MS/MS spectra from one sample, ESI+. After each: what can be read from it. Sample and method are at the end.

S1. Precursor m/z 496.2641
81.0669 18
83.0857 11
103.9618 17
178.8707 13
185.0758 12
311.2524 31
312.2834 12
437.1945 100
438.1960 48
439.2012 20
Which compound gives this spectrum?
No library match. No confident formula. Fragments with one fitting formula: 83.0857 C6H11+. RT = 6.1 min

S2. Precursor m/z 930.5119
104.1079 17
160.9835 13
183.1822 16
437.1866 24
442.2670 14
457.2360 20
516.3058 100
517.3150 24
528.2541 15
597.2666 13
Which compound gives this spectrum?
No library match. No confident formula. Fragments with one fitting formula: 104.1079 C5H14NO+. Commonly read as 104.1079 (choline), though other structures fit. RT = 6.3 min

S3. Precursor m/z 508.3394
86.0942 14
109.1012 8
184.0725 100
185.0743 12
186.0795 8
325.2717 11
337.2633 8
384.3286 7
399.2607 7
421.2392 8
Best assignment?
Tentatively the lipid LPC 17:1 or its isomer PC O-17:1 (C25H50NO7P, [M+H]+). Estimated probability 0.57. RT = 6.5 min.
Peaks:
  325.2717: C20H37O3+
  109.1012: C8H13+

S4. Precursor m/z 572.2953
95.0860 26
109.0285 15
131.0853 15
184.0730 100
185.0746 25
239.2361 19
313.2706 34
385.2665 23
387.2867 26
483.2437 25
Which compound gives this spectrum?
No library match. No confident formula. Fragments with one fitting formula: 131.0853 C10H11+, 95.0860 C7H11+. RT = 6.5 min

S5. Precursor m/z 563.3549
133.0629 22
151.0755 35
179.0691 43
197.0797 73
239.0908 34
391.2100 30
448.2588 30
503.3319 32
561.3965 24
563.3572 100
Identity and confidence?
Best ion formula, uncertain: C30H52NaO8+. A better scan would help confirm this. Estimated probability 0.69. RT = 9.5 min.
Peaks:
  563.3572: C30H52NaO8+ precursor
  503.3319: C28H48NaO6+
  391.2100: C20H32NaO6+
  239.0908: C12H15O5+
  179.0691: C10H11O3+
  151.0755: C9H11O2+
  133.0629: C7H10NaO+

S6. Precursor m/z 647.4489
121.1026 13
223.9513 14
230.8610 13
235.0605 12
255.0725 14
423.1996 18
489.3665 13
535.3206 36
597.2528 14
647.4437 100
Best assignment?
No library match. No confident formula. RT = 10.4 min

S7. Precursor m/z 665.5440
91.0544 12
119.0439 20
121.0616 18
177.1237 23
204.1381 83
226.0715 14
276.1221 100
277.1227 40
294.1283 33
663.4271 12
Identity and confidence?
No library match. Candidate ion formulas, none certain: C39H73N2O6+ (78% of fragment height). Fragments with one fitting formula: 91.0544 C7H7+. RT = 11.5 min

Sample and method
Organism: Homo sapiens
Instrument: maXis
Preparation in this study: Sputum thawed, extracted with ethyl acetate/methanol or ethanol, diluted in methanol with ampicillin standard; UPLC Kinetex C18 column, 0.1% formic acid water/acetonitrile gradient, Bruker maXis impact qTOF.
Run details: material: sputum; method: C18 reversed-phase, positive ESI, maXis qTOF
Title: Cross Sectional CF Sputum Samples
